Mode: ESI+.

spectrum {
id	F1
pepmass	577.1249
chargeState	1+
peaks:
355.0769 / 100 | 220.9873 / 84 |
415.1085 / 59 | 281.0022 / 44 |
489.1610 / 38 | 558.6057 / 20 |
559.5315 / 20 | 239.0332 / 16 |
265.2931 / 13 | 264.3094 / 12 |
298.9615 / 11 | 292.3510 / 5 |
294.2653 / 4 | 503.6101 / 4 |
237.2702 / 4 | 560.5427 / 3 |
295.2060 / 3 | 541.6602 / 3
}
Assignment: Reads as siloxane background ion. A better scan would help confirm this. Confidence 0.93. Retention time: 58.7 min.

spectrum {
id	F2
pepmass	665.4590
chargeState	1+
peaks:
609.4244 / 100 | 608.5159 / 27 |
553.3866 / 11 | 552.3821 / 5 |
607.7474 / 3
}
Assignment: Tentatively Tris(2,4-di-tert-butylphenyl)phosphate, CC(C)(C)c1ccc(OP(=O)(Oc2ccc(C(C)(C)C)cc2C(C)(C)C)Oc2ccc(C(C)(C)C)cc2C(C)(C)C)c(C(C)(C)C)c1 (C42H63O4P, [M+H]+). What was isolated is the M+2 isotope of that ion. Confidence 0.65. Retention time: 58.7 min.

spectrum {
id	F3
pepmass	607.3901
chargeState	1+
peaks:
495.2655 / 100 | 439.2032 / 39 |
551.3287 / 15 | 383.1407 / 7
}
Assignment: Likely formula C38H55O4P ([M+H]+, ion C38H56O4P+). Likely class: Organic phosphoric acids and derivatives. Confidence 0.88. Retention time: 58.7 min.
Structure candidates for C38H55O4P [M+H]+, most likely first: CC(C)(C)c1ccc(OP(=O)(Oc2ccc(C(C)(C)C)cc2C(C)(C)C)Oc2ccc(C(C)(C)C)cc2C(C)(C)C)cc1 (in silico), p=0.16; (2-tert-butylphenyl) bis(2,4-ditert-butylphenyl) phosphate, CC(C)(C)c1ccc(OP(=O)(Oc2ccccc2C(C)(C)C)Oc2ccc(C(C)(C)C)cc2C(C)(C)C)c(C(C)(C)C)c1, p=0.04; other, p=0.80
Annotated peaks: m/z 551.3287 C34H48O4P+; m/z 495.2655 C30H40O4P+; m/z 439.2032 C26H32O4P+; m/z 383.1407 C22H24O4P+

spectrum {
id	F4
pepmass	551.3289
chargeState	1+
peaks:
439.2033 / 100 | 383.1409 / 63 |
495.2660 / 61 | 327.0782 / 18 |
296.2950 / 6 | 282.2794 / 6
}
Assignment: Tentatively bis(2,4-ditert-butylphenyl) phenyl phosphate, CC(C)(C)c1ccc(OP(=O)(Oc2ccccc2)Oc2ccc(C(C)(C)C)cc2C(C)(C)C)c(C(C)(C)C)c1 (C34H47O4P, [M+H]+). Likely class: Organic phosphoric acids and derivatives. Confidence 0.55. Retention time: 58.7 min.
Structure candidates for C34H47O4P [M+H]+, most likely first: bis(2,4-ditert-butylphenyl) phenyl phosphate, CC(C)(C)c1ccc(OP(=O)(Oc2ccccc2)Oc2ccc(C(C)(C)C)cc2C(C)(C)C)c(C(C)(C)C)c1, p=0.55; other, p=0.45
Annotated peaks: m/z 495.2660 C30H40O4P+; m/z 439.2033 C26H32O4P+; m/z 383.1409 C22H24O4P+; m/z 327.0782 C18H16O4P+

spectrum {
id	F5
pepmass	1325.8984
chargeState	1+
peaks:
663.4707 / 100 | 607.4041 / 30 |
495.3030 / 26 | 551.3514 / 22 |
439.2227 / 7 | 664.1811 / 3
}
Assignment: Best ion formula, uncertain: C84H127O8P2+. Another ion of the same compound would help confirm this. Much of the strong signal is not assigned to this ion. Retention time: 58.8 min.

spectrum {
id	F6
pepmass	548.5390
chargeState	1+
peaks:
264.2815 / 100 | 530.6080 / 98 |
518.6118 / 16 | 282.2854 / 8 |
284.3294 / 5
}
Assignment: Ion formula C36H70NO2+; adduct and structure open. A better scan would help confirm this. Much of the strong signal is not assigned to this ion. Retention time: 58.8 min.

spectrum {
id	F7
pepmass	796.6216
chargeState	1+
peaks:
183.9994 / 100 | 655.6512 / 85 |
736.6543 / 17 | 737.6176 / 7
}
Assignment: Best ion formula, uncertain: C46H87NO7P+. A better scan would help confirm this. Retention time: 58.8 min.

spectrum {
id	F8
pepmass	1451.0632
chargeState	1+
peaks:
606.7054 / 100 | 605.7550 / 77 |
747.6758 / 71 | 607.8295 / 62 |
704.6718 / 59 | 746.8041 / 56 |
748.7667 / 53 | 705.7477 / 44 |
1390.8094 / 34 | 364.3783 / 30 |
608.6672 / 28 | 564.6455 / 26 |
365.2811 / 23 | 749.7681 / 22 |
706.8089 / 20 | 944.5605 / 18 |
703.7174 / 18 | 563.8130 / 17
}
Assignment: Best ion formula, uncertain: C79H154NO17P2+. A better scan would help confirm this. Much of the strong signal is not assigned to this ion. Retention time: 58.8 min.

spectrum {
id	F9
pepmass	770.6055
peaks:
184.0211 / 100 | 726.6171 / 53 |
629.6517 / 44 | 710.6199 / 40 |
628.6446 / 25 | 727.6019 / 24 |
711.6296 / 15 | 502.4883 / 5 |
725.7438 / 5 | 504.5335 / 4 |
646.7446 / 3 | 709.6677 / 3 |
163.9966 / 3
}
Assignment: Best ion formula, uncertain: C44H85NO7P+. Retention time: 58.9 min.

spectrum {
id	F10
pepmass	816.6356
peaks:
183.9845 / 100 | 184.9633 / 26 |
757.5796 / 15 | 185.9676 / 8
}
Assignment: Best ion formula, uncertain: C46H89NO8P+. What was isolated is the M+2 isotope of that ion. Retention time: 59.0 min.

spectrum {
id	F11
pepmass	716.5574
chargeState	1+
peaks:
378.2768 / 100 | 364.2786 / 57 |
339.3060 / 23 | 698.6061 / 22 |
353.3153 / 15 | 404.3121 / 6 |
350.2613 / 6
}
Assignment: Likely formula C40H78NO7P ([M+H]+, ion C40H79NO7P+). Likely class: Glycerophospholipids. A better scan would help confirm this. Confidence 0.93. Retention time: 59.0 min.
Annotated peaks: m/z 378.2768 C19H41NO4P+; m/z 339.3060 C25H39+

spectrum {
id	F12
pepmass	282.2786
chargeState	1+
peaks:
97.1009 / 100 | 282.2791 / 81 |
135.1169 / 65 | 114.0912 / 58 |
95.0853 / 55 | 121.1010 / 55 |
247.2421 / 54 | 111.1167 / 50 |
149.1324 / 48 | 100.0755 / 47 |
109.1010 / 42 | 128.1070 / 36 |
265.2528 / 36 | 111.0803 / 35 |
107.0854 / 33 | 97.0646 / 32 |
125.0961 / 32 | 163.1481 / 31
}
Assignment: A weak lead: FA 18:1 amide, C18H35NO, [M+H]+. Confidence 0.62. Retention time: 59.1 min.
Annotated peaks: m/z 282.2791 C18H36NO+ precursor; m/z 265.2528 C18H33O+; m/z 247.2421 C18H31+; m/z 149.1324 C11H17+; m/z 135.1169 C10H15+; m/z 128.1070 C7H14NO+; m/z 125.0961 C8H13O+; m/z 121.1010 C9H13+; m/z 114.0912 C6H12NO+; m/z 111.1167 C8H15+; m/z 111.0803 C7H11O+; m/z 109.1010 C8H13+; m/z 107.0854 C8H11+; m/z 100.0755 C5H10NO+; m/z 97.1009 C7H13+; m/z 97.0646 C6H9O+; m/z 95.0853 C7H11+

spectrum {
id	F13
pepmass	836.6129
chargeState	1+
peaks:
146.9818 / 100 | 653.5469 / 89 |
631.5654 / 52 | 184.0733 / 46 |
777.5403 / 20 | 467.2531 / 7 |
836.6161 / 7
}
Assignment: Likely formula C46H88NO8P ([M+Na]+, ion C46H88NNaO8P+). Likely class: Glycerophospholipids. A better scan would help confirm this. Confidence 0.82. Retention time: 59.2 min.
Annotated peaks: m/z 836.6161 C46H88NNaO8P+ precursor; m/z 777.5403 C43H79NaO8P+; m/z 467.2531 C23H41NaO6P+; m/z 146.9818 C2H5NaO4P+

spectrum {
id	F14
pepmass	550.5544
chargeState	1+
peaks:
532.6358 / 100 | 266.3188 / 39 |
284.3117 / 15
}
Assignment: Ion formula C36H72NO2+; adduct and structure open. A better scan would help confirm this. Much of the strong signal is not assigned to this ion. Retention time: 59.3 min.

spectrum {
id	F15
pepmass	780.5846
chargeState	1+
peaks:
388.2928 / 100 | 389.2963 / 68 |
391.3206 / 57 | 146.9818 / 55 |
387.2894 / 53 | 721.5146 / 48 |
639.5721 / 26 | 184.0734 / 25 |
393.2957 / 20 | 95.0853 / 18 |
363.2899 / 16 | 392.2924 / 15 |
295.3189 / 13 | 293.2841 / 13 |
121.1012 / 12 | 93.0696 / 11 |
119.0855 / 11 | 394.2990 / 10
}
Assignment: Best ion formula, uncertain: C45H83NO7P+. A better scan would help confirm this. Confidence 0.63. Retention time: 59.4 min.
Annotated peaks: m/z 721.5146 C42H74O7P+; m/z 639.5721 C43H75O3+; m/z 392.2924 C20H43NO4P+; m/z 391.3206 C25H43O3+; m/z 387.2894 C25H39O3+; m/z 363.2899 C23H39O3+; m/z 293.2841 C20H37O+; m/z 184.0734 C5H15NO4P+; m/z 121.1012 C9H13+; m/z 119.0855 C9H11+; m/z 95.0853 C7H11+; m/z 93.0696 C7H9+

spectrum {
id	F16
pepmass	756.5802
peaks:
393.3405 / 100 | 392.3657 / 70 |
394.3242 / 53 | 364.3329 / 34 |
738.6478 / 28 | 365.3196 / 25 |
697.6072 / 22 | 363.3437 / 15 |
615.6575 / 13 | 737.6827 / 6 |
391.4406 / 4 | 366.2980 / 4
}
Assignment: Best ion formula, uncertain: C43H81NO7P+. Likely class: Glycerophospholipids. What was isolated is the M+2 isotope of that ion. Confidence 0.87. Retention time: 59.4 min.

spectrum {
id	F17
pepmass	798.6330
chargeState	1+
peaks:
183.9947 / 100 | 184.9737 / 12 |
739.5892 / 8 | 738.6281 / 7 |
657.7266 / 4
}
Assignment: Best ion formula, uncertain: C46H89NO7P+. A better scan would help confirm this. Confidence 0.63. Retention time: 59.4 min.

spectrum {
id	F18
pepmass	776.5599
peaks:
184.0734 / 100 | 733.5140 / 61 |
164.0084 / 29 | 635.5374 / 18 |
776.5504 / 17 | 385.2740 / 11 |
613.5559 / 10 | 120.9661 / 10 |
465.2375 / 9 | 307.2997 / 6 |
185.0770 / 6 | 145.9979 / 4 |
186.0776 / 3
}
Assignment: Best ion formula, uncertain: C45H79NO7P+. A better scan would help confirm this. Confidence 0.70. Retention time: 59.4 min.
Annotated peaks: m/z 776.5504 C45H79NO7P+ precursor; m/z 733.5140 C43H74O7P+; m/z 613.5559 C41H73O3+; m/z 465.2375 C25H38O6P+; m/z 385.2740 C25H37O3+; m/z 307.2997 C21H39O+; m/z 184.0734 C5H15NO4P+

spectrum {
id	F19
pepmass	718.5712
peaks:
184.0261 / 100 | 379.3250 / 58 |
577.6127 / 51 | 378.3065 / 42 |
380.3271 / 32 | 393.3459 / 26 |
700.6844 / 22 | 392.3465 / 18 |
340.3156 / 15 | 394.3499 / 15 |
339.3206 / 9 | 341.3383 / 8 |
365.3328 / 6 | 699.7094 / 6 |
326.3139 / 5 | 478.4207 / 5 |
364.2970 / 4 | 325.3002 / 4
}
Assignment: Best ion formula, uncertain: C40H81NO7P+. A better scan would help confirm this. Retention time: 59.5 min.

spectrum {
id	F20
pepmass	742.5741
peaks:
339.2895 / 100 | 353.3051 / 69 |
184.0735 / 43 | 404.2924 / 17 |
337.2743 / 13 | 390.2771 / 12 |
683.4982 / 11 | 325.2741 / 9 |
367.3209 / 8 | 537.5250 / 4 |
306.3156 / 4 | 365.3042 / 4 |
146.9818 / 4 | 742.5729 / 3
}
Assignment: Best ion formula, uncertain: C42H81NO7P+. Retention time: 59.5 min.
Annotated peaks: m/z 742.5729 C42H81NO7P+ precursor; m/z 683.4982 C39H72O7P+; m/z 537.5250 C35H69O3+; m/z 404.2924 C21H43NO4P+; m/z 367.3209 C23H43O3+; m/z 353.3051 C22H41O3+; m/z 339.2895 C21H39O3+; m/z 337.2743 C21H37O3+; m/z 325.2741 C20H37O3+; m/z 184.0735 C5H15NO4P+

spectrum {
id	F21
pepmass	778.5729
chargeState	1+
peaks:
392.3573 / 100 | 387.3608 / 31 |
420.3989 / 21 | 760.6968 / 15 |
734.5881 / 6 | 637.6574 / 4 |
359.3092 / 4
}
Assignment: A weak lead: PE 40:4, C45H82NO8P, [M+H-H2O]+. A better scan would help confirm this. Confidence 0.65. Retention time: 59.6 min.
Annotated peaks: m/z 734.5881 C44H81NO5P+; m/z 387.3608 C27H47O+

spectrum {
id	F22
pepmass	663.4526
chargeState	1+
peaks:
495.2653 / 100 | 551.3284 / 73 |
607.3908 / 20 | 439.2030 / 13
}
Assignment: [M+H]+ of C42H63O4P; probably Tris(2,4-di-tert-butylphenyl)phosphate, CC(C)(C)c1ccc(OP(=O)(Oc2ccc(C(C)(C)C)cc2C(C)(C)C)Oc2ccc(C(C)(C)C)cc2C(C)(C)C)c(C(C)(C)C)c1 or a near isomer. Likely class: Organic phosphoric acids and derivatives. Confidence 0.75. Retention time: 59.6 min.
Structure candidates for C42H63O4P [M+H]+, most likely first: Tris(2,4-di-tert-butylphenyl)phosphate, CC(C)(C)c1ccc(OP(=O)(Oc2ccc(C(C)(C)C)cc2C(C)(C)C)Oc2ccc(C(C)(C)C)cc2C(C)(C)C)c(C(C)(C)C)c1, p=0.40; tris(3,5-ditert-butylphenyl) phosphate, CC(C)(C)c1cc(OP(=O)(Oc2cc(C(C)(C)C)cc(C(C)(C)C)c2)Oc2cc(C(C)(C)C)cc(C(C)(C)C)c2)cc(C(C)(C)C)c1, p=0.04; other, p=0.56
Annotated peaks: m/z 607.3908 C38H56O4P+; m/z 551.3284 C34H48O4P+; m/z 495.2653 C30H40O4P+; m/z 439.2030 C26H32O4P+

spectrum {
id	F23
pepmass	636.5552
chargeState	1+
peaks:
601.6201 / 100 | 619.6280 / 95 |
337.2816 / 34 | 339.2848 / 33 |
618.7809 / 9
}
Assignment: Reads as inorganic or metal-containing ion. Confidence 0.80. Retention time: 59.7 min.

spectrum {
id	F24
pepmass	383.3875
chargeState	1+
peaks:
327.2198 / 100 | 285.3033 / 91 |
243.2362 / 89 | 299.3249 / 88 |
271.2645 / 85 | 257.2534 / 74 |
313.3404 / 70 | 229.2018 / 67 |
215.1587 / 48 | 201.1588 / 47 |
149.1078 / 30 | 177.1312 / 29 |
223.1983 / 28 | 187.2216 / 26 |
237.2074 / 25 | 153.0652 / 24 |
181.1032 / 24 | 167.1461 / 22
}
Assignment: Best ion formula, uncertain: C25H51O2+. A better scan would help confirm this. Much of the strong signal is not assigned to this ion. Retention time: 59.7 min.

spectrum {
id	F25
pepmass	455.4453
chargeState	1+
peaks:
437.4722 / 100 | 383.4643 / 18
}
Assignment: Best ion formula, uncertain: C29H59O3+. A better scan would help confirm this. Much of the strong signal is not assigned to this ion. Retention time: 59.8 min.

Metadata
Source: Homo sapiens
Acquired on: LTQ Orbitrap Velos
This injection: treatment: icMERS-CoV infection; material: Calu-3 2B4 cells; time: 24 hours; method: lipidomics, positive mode
Title: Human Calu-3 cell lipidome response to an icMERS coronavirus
